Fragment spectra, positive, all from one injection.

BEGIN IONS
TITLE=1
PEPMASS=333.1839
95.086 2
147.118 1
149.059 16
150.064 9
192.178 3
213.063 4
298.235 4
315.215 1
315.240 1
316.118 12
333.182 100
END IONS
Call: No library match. Formula: undetermined. By mass alone: 147.118 C11H15+, 95.086 C7H11+. Elutes at 48 s.

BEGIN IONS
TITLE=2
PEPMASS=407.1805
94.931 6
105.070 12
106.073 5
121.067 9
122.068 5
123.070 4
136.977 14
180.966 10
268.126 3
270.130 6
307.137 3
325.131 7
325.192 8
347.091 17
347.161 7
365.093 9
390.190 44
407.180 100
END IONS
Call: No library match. Formula: undetermined. Losses from the precursor: C2H4O2 to 347.161. By mass alone: 105.070 C8H9+. Elutes at 33 s.

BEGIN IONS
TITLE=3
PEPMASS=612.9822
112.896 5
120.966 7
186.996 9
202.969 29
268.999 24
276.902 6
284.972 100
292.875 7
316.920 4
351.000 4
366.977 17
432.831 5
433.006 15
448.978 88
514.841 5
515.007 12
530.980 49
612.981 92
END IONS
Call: Likely inorganic or metal-containing ion. (p = 0.80). Elutes at 26 s.

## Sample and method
Source: Rattus norvegicus
Study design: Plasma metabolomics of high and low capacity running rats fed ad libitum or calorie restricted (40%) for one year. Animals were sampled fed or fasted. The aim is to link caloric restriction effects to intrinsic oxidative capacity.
Time: 52 weeks of diet
Method: reversed phase LC-QTOF
Genotype: low capacity runner
Treatment: ad libitum feeding
Material: plasma
Feeding state: Fed
Title: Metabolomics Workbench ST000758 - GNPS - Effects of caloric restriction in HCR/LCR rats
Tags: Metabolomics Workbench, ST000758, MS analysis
